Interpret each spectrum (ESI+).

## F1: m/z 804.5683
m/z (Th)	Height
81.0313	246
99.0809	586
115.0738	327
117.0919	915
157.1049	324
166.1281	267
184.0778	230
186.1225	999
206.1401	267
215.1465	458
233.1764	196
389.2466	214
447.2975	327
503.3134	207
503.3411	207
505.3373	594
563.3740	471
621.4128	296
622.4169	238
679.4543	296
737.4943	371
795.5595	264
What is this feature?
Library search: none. No formula scored well. Fragments with one fitting formula: 99.0809 C6H11O+. Elutes at 523 s.

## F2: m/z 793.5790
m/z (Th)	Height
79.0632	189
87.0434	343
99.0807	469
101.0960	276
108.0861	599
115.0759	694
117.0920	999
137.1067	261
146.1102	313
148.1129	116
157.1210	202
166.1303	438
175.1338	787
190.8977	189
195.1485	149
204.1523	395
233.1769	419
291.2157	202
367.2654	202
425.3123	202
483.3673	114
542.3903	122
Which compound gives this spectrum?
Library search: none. No formula scored well. Fragments with one fitting formula: 148.1129 C10H14N+, 115.0759 C6H11O2+, 101.0960 C6H13O+, 99.0807 C6H11O+. Elutes at 525 s.

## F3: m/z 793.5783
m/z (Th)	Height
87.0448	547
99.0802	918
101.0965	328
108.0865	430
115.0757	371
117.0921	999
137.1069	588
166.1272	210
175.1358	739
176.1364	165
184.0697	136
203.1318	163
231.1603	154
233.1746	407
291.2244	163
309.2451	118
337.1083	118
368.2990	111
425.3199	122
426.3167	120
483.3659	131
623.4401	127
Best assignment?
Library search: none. No formula scored well. Fragments with one fitting formula: 115.0757 C6H11O2+, 101.0965 C6H13O+, 87.0448 C4H7O2+. Elutes at 526 s.

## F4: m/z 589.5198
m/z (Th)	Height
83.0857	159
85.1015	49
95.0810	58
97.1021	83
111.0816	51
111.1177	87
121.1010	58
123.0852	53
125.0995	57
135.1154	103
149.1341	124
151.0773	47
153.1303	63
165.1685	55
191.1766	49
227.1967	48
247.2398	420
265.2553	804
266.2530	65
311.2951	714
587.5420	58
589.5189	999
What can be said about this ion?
Ion C36H70NaO4+, likely [M+Na]+ of C36H70O4; structure open. Likely class: Fatty Acyls. Confidence 0.73. Elutes at 524 s.
Peak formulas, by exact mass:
- 83.0857 C6H11+
- 85.1015 C6H13+
- 97.1021 C7H13+
- 111.0816 C7H11O+
- 111.1177 C8H15+
- 121.1010 C9H13+
- 311.2951 C20H39O2+
- 589.5189 C36H70NaO4+ (precursor)

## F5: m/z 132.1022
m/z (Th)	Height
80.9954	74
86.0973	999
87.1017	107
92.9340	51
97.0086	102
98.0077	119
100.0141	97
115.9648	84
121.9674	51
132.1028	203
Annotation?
Tentatively Leucine, CC(C)CC(N)C(=O)O or a related isomer (C6H13NO2, [M+H]+). Likely class: Carboxylic acids and derivatives. Confidence 0.52. Elutes at 531 s.
Structure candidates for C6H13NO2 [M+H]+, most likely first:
- Leucine, CC(C)CC(N)C(=O)O: 0.52
- Isoleucine, CCC(C)C(N)C(=O)O: 0.07
- other: 0.41
Peak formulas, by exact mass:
- 86.0973 C5H12N+ loss of CH2O2
- 132.1028 C6H14NO2+ (precursor)

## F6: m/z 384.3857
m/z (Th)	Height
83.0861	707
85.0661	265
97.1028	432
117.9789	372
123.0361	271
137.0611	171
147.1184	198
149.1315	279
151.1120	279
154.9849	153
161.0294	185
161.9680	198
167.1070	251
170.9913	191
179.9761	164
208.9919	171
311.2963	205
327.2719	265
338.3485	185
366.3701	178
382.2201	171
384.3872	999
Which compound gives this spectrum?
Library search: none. No formula scored well. Fragments with one fitting formula: 151.1120 C10H15O+, 83.0861 C6H11+. Elutes at 531 s.

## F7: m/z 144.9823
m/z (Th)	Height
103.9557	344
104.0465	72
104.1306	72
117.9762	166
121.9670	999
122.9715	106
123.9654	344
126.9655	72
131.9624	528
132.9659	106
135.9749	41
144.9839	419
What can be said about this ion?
Likely inorganic or metal-containing ion. Confidence 0.80. Elutes at 528 s.

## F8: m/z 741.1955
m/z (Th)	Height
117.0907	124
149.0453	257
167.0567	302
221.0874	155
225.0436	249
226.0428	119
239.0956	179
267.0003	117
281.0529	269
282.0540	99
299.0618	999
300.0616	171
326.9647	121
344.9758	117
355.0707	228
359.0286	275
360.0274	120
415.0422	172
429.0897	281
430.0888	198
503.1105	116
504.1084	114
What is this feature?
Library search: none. No formula scored well. Fragments with one fitting formula: 167.0567 C6H7N4O2+. Elutes at 541 s.

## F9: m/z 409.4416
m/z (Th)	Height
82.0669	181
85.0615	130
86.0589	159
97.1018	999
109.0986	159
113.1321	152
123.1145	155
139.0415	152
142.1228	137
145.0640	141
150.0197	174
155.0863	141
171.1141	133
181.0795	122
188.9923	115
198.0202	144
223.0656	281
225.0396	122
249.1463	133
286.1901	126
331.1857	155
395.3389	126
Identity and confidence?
A weak lead: FOH 28:1, C28H56O, [M+H]+. Much of the strong signal is not assigned to this ion. Elutes at 542 s.

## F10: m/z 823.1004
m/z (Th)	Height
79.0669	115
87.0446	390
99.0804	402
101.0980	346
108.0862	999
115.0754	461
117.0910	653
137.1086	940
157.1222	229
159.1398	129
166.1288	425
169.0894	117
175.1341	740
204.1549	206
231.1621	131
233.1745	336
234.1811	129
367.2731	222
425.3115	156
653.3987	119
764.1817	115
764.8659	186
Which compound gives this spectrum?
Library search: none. No formula scored well. Fragments with one fitting formula: 117.0910 C6H13O2+, 115.0754 C6H11O2+, 99.0804 C6H11O+, 87.0446 C4H7O2+. Elutes at 536 s.

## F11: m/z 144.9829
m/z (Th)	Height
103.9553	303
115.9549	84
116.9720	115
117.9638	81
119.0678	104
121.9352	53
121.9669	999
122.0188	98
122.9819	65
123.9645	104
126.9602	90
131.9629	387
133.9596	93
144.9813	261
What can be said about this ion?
Likely inorganic or metal-containing ion. Confidence 0.80. Elutes at 529 s.

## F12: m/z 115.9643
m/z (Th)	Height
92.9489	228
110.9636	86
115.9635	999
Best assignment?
Likely inorganic or metal-containing ion. Confidence 0.80. Elutes at 525 s.

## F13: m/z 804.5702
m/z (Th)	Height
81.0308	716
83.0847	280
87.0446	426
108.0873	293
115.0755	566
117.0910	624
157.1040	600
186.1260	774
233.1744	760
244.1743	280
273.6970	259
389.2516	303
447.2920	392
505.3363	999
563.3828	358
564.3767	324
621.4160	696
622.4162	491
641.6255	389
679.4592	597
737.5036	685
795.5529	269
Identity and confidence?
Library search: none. No formula scored well. Fragments with one fitting formula: 117.0910 C6H13O2+, 115.0755 C6H11O2+, 87.0446 C4H7O2+. Elutes at 526 s.

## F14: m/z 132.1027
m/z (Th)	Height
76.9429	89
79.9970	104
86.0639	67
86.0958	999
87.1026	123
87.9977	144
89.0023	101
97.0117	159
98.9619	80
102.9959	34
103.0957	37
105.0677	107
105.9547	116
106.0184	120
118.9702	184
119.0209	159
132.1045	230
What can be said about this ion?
Composition C6H14NO2+; not identified further. A better scan would help confirm this. Elutes at 529 s.

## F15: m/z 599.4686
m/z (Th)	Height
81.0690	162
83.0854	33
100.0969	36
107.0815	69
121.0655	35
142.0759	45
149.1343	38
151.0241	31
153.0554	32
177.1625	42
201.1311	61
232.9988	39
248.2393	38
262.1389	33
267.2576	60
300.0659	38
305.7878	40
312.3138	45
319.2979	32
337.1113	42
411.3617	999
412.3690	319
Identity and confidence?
Ion formula probably C38H63O5+. Confidence 0.81. Elutes at 547 s.
Peak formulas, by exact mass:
- 411.3617 C29H47O+

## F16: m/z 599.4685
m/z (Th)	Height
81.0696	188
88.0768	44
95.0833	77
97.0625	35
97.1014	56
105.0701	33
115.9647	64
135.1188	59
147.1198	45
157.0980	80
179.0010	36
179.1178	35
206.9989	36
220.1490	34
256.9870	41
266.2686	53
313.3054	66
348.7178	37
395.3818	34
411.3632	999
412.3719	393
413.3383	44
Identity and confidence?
Ion formula probably C38H63O5+. Confidence 0.80. Elutes at 544 s.
Peak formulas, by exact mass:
- 81.0696 C6H9+
- 97.1014 C7H13+
- 411.3632 C29H47O+
- 412.3719 C29H48O+•

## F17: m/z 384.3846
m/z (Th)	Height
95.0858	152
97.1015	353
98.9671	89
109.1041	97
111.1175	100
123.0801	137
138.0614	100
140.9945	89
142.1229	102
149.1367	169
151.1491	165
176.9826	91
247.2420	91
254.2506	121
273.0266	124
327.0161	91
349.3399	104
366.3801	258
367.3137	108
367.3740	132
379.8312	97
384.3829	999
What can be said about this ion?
Ion formula probably C24H50NO2+. Elutes at 530 s.

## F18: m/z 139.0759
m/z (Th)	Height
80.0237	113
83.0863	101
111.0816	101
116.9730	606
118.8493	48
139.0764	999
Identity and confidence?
Composition C8H11O2+; not identified further. A better scan would help confirm this. Elutes at 527 s.

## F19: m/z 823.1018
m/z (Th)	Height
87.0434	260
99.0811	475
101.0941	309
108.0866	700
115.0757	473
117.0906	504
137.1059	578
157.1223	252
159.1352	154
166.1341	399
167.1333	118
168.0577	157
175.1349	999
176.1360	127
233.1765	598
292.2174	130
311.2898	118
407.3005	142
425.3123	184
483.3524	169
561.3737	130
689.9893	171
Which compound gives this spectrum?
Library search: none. No formula scored well. Fragments with one fitting formula: 166.1341 C9H16N3+, 157.1223 C9H17O2+, 115.0757 C6H11O2+, 99.0811 C6H11O+. Elutes at 535 s.

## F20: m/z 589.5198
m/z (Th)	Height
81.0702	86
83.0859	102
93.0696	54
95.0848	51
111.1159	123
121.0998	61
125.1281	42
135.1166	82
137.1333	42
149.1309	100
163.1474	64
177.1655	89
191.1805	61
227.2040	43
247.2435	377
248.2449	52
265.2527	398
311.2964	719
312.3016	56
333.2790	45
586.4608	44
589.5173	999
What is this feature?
Ion C36H70NaO4+, likely [M+Na]+ of C36H70O4; structure open. Likely class: Fatty Acyls. Confidence 0.73. Elutes at 521 s.
Peak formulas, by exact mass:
- 81.0702 C6H9+
- 83.0859 C6H11+
- 93.0696 C7H9+
- 95.0848 C7H11+
- 135.1166 C10H15+
- 137.1333 C10H17+
- 191.1805 C14H23+
- 247.2435 C18H31+
- 265.2527 C18H33O+
- 589.5173 C36H70NaO4+ (precursor)

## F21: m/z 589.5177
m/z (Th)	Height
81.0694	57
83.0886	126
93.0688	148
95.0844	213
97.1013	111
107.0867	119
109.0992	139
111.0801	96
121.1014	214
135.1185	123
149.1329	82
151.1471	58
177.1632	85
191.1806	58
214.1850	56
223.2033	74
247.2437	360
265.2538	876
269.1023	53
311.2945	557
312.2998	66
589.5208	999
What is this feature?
Ion C36H70NaO4+, likely [M+Na]+ of C36H70O4; structure open. Likely class: Fatty Acyls. Confidence 0.73. Elutes at 523 s.
Peak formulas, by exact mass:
- 81.0694 C6H9+
- 97.1013 C7H13+
- 107.0867 C8H11+
- 111.0801 C7H11O+
- 121.1014 C9H13+
- 149.1329 C11H17+
- 177.1632 C13H21+
- 191.1806 C14H23+
- 223.2033 C13H28NaO+
- 265.2538 C18H33O+
- 311.2945 C20H39O2+
- 589.5208 C36H70NaO4+ (precursor)

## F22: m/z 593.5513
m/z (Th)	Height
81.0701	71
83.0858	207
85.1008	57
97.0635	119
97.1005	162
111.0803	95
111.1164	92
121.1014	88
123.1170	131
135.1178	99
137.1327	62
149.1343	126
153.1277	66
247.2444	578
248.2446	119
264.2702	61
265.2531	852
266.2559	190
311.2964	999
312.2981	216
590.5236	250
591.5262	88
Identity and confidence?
Composition C38H73O4+; not identified further. Elutes at 524 s.

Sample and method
Species: Homo sapiens
Instrument: maXis
Preparation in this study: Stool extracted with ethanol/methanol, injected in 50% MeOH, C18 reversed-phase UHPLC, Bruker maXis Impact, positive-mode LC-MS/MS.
Extract: ethanol extraction
Recent antibiotic use: <1 month
Material: stool
Dataset: CMI - UVA Fecal Metabolomics 10.11.2018
